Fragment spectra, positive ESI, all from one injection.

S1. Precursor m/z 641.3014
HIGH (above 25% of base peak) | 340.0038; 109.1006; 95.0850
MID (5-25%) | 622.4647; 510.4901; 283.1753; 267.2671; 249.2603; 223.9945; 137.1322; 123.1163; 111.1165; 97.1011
Low-mass fragments fit 137.1322 C10H17+, 123.1163 C9H15+, 111.1165 C8H15+, 109.1006 C8H13+, 97.1011 C7H13+, 95.0850 C7H11+. Eluted at 52.9 min.

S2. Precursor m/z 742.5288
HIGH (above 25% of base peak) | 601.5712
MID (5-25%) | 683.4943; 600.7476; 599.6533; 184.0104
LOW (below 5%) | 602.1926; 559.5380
Ion formula probably C41H75NO8P+. What was isolated is the M+2 isotope of that ion. Eluted at 53.6 min.

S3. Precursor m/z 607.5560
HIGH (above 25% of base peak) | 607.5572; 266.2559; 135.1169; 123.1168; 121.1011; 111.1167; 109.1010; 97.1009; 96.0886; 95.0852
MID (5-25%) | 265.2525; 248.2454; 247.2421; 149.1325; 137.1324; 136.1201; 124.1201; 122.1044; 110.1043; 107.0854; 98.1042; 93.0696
Ion formula probably C39H73O4+. What was isolated is the M+2 isotope of that ion. Eluted at 52.4 min.

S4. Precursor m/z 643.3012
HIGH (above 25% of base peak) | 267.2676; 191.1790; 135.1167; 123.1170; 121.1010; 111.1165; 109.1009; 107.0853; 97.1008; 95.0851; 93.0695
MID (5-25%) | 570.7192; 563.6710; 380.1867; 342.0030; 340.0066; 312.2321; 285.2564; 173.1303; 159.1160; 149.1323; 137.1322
Low-mass fragments fit 159.1160 C12H15+, 149.1323 C11H17+, 137.1322 C10H17+, 135.1167 C10H15+, 123.1170 C9H15+, 121.1010 C9H13+, 111.1165 C8H15+, 109.1009 C8H13+, 107.0853 C8H11+, 97.1008 C7H13+, 95.0851 C7H11+, 93.0695 C7H9+. Eluted at 53.0 min.

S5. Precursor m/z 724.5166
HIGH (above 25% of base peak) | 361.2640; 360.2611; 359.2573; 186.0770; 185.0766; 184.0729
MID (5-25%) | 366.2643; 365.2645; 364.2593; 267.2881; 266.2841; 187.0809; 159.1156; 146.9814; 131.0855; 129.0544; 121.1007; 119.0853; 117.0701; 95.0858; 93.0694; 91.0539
Composition C41H73NO7P+; not identified further. Class: Glycerophospholipids. What was isolated is the M+2 isotope of that ion. Eluted at 53.2 min.

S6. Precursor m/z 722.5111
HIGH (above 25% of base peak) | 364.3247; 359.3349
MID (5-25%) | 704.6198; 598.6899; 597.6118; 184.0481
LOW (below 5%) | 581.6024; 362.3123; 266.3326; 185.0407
Composition C41H73NO7P+; not identified further. Class: Glycerophospholipids. A better scan would help confirm this. Eluted at 53.1 min.

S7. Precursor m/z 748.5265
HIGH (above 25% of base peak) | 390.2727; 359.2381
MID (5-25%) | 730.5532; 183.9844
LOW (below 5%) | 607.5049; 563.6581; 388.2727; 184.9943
Ion formula probably C43H75NO7P+. A better scan would help confirm this. Eluted at 53.6 min.

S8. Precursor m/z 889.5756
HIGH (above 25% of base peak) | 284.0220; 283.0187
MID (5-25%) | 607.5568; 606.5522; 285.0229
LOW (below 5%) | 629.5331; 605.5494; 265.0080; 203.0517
Ion formula probably C47H86O13P+. This ion alone may not settle the call. Eluted at 52.5 min.

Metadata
Organism or sample type: Homo sapiens
Acquired on: LTQ Orbitrap Velos
Sample metadata: treatment: mock infection; time: 18 hours; material: Calu-3 2B4 cells; method: lipidomics, positive mode
Project: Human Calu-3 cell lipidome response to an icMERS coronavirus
